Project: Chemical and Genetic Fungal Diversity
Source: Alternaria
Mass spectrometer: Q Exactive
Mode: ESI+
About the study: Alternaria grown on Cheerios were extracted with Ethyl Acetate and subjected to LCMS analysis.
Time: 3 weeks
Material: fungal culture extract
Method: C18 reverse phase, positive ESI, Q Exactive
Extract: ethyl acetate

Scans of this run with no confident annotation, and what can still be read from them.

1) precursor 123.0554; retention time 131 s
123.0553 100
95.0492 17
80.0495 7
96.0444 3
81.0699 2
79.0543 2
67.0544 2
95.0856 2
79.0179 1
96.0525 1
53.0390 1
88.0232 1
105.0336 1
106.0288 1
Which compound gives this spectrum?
Composition C6H7N2O+; not identified further.

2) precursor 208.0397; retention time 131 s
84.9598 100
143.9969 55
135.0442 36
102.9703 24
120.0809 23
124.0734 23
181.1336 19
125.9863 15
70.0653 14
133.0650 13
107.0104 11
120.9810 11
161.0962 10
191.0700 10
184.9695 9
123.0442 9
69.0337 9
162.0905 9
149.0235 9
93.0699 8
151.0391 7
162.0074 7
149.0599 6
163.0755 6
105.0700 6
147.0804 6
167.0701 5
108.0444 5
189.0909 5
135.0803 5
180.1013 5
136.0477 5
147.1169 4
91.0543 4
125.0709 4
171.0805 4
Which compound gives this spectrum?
Likely inorganic or metal-containing ion. A better scan would help confirm this. Estimated probability 0.78.

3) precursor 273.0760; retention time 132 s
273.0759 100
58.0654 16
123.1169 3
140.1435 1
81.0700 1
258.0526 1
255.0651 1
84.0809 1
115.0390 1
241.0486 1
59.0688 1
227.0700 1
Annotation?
Ion formula probably C15H13O5+.

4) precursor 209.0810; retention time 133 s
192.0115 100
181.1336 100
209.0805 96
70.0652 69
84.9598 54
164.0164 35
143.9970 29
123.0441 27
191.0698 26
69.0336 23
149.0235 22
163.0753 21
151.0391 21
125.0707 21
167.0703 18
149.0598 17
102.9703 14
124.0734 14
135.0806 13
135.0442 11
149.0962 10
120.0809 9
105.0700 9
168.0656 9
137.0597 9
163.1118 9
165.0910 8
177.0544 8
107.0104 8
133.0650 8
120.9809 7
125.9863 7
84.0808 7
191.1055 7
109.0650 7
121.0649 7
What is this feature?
Losses from the precursor: H2O to 191.0698, C2H2O to 167.0703, CH2O2 to 163.0753, C2H4O2 to 149.0598. Low-mass fragments fit 168.0656 C8H10NO3+, 149.0962 C10H13O+, 137.0597 C8H9O2+, 135.0806 C9H11O+, 123.0441 C7H7O2+, 121.0649 C8H9O+, 109.0650 C7H9O+, 105.0700 C8H9+, 70.0652 C4H8N+, 69.0336 C4H5O+. No formula scored well. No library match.

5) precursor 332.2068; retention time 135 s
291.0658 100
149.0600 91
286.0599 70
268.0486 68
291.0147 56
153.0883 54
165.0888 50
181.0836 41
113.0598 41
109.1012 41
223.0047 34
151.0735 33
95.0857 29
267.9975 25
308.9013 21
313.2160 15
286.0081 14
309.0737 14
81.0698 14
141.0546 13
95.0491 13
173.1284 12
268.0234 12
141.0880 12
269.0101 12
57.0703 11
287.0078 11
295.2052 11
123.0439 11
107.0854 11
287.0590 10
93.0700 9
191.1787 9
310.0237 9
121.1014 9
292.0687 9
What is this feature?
Ion formula probably C16H30NO6+. A better scan would help confirm this. Much of the strong signal is not assigned to this ion.

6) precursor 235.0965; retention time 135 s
217.0855 100 C13H13O3+
217.0502 85
235.0960 59 C13H15O4+ (precursor)
189.0909 39 C12H13O2+
189.0550 38 C11H9O3+
193.0497 38 C10H9O4+
175.0754 31 C11H11O2+
161.0963 19 C11H13O+
191.0706 18 C11H11O3+
185.0600 15 C12H9O2+
190.0851 12
188.0705 11
218.0893 9
174.0677 9
207.0647 9 C11H11O4+
218.0536 6
189.1635 5
95.0857 5 C7H11+
193.1389 5
179.1063 4 C11H15O2+
158.0725 4
161.0600 4
193.9299 4
133.1015 4
81.0701 4
123.0798 4
211.9421 4
125.0962 4
195.0652 3
57.0701 3
107.0855 3
119.0855 3
121.1011 3
129.0699 3
190.0574 3
93.0700 3
Which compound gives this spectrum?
C13H15O4+; most likely C13H14O4 as [M+H]+. No structure assigned. Estimated probability 0.83.

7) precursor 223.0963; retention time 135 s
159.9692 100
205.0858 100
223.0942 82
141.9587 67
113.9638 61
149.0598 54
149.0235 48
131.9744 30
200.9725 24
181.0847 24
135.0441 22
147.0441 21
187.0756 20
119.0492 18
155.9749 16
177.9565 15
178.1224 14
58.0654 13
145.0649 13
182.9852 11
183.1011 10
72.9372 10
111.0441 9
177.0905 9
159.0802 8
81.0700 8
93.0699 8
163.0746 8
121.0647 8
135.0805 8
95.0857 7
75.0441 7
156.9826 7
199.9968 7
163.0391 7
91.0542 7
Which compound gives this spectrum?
Losses from the precursor: H2O to 205.0858, 2 H2O to 187.0756, C2H2O to 181.0847. Low-mass fragments fit 159.0802 C11H11O+, 135.0805 C9H11O+, 121.0647 C8H9O+, 111.0441 C6H7O2+, 95.0857 C7H11+, 93.0699 C7H9+, 91.0542 C7H7+, 81.0700 C6H9+, 75.0441 C3H7O2+, 58.0654 C3H8N+. No formula scored well. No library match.

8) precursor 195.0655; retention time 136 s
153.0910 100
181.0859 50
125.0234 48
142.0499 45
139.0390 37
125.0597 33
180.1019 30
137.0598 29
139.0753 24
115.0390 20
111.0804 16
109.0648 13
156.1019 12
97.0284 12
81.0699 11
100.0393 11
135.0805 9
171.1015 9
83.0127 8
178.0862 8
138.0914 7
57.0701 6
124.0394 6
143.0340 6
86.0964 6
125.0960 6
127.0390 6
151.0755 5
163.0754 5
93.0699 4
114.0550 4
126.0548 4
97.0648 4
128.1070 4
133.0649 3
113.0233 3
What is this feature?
C10H11O4+; most likely C10H10O4 as [M+H]+. No structure assigned. Much of the strong signal is not assigned to this ion.

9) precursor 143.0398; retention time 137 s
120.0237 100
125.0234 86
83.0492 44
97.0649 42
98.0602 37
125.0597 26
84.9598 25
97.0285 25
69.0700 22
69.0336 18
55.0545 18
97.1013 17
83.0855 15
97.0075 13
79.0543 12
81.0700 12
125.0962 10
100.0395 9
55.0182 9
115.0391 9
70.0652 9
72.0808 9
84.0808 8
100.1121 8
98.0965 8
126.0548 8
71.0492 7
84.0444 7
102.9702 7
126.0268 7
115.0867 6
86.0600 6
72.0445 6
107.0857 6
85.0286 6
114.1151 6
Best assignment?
Low-mass fragments fit 98.0602 C5H8NO+, 97.0649 C6H9O+, 84.0444 C4H6NO+, 83.0492 C5H7O+, 81.0700 C6H9+, 79.0543 C6H7+, 72.0445 C3H6NO+, 71.0492 C4H7O+, 70.0652 C4H8N+, 69.0700 C5H9+, 69.0336 C4H5O+. No formula scored well. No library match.

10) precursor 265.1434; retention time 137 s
265.1439 100 C15H21O4+ (precursor)
95.0856 84 C7H11+
168.0783 73 C9H12O3+•
81.0700 68 C6H9+
139.0392 62 C7H7O3+
203.1069 58 C13H15O2+
109.1013 52 C8H13+
69.0701 52 C5H9+
102.0915 48
121.1013 48
175.0756 47 C11H11O2+
247.2421 46
83.0856 46 C6H11+
107.0856 44 C8H11+
119.0856 43 C9H11+
67.0544 43 C5H7+
93.0701 40 C7H9+
123.1170 39 C9H15+
193.0862 39 C11H13O3+
135.0806 39 C9H11O+
247.1321 35 C15H19O3+
135.1170 34 C10H15+
97.1013 34 C7H13+
161.0959 34 C11H13O+
159.1167 34 C12H15+
201.1277 33 C14H17O+
187.1120 33 C13H15O+
159.0805 32 C11H11O+
99.0439 31 C5H7O2+
165.0910 29 C10H13O2+
83.0493 28 C5H7O+
105.0702 28 C8H9+
121.0648 28 C8H9O+
173.1326 26 C13H17+
223.0936 25
147.0804 25 C10H11O+
Best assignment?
C15H21O4+; most likely C15H20O4 as [M+H]+. No structure assigned. Estimated probability 0.89.

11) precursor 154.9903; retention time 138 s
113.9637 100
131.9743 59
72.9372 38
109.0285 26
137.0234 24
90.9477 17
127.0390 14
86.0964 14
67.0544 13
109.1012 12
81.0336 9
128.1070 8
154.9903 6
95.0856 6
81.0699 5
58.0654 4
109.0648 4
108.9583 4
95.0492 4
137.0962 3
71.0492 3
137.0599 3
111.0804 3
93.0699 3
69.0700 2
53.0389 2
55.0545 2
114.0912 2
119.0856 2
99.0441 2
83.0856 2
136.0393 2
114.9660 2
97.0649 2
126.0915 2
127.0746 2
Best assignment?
Likely iron adduct ion: FeC4H7N2O+. Estimated probability 0.93.

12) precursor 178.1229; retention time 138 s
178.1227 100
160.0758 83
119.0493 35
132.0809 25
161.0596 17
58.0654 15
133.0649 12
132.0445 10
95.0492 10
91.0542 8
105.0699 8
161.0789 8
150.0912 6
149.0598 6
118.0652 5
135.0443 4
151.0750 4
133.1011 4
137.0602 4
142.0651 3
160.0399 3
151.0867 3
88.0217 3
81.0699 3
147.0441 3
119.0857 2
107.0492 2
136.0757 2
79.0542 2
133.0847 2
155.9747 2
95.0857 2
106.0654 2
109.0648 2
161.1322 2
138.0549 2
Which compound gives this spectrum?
Composition C11H16NO+; not identified further. A better scan would help confirm this.

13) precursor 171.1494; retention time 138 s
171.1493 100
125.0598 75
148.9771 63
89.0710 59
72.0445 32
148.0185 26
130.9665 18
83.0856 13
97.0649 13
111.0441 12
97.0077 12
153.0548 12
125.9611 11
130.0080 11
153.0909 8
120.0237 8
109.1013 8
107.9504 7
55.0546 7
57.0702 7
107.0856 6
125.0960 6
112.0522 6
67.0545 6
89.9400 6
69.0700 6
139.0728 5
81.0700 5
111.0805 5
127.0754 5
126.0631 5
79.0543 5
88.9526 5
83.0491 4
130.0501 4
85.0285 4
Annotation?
Ion formula probably C9H19N2O+.

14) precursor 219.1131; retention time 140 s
160.0758 100 C10H10NO+
159.0918 65 C10H11N2+
143.0704 42
177.1026 38 C10H13N2O+
201.1031 29 C12H13N2O+
151.0728 26
139.0728 21
219.1124 19 C12H15N2O2+ (precursor)
84.0444 8 C4H6NO+
191.0704 8
125.0597 7 C7H9O2+
132.0809 7 C9H10N+
203.0915 7
86.0964 7
201.0540 6
161.0859 4
173.0965 4
83.0492 4
113.0599 4
57.0703 4
172.1334 4
161.0790 3
183.0998 3
81.0699 3
145.1016 3
121.1013 3
107.0856 3
149.0599 3
159.1172 3
201.1644 2
87.0440 2
185.0273 2
119.0860 2
202.1052 2
171.0993 2
132.0448 2
Best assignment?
C12H15N2O2+; most likely C12H14N2O2 as [M+H]+. No structure assigned. Class: Indoles and derivatives. Estimated probability 0.82.

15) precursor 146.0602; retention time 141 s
146.0601 100 C9H8NO+ (precursor)
118.0652 71 C8H8N+
122.0194 41
99.0441 16
91.0544 12 C7H7+
100.1121 8
119.0855 7
119.0493 6 C8H7O+
124.0151 6
100.0759 6
105.0701 5
117.0697 5
71.0494 5
119.0689 5
127.0388 5
103.0543 4 C8H7+
85.0284 4
128.0706 3
128.0497 3 C9H6N+
123.9644 3
72.0808 3
56.9651 3
100.0475 2
129.0699 1
97.0080 1
69.0336 1
86.0599 1
115.0545 1
79.0179 1
Identity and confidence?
Ion formula probably C9H8NO+. Estimated probability 0.88.

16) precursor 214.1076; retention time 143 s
172.0968 100 C8H14NO3+
214.1073 25 C10H16NO4+ (precursor)
86.0964 10 C5H12N+
57.0702 9 C4H9+
85.0648 7 C5H9O+
149.9404 6
173.1004 4
151.0730 4
154.0860 3
139.0730 3
196.0968 3
129.0910 2
81.0699 2
102.0187 2
144.1018 2
131.9301 2
95.0855 2
195.0650 2
69.0700 2
111.0804 1
88.0757 1
149.0962 1
93.0700 1
112.0758 1
140.0339 1
58.0736 1
83.0128 1
83.0854 1
127.0755 1
Best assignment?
C10H16NO4+; most likely C10H15NO4 as [M+H]+. No structure assigned. Estimated probability 0.71.
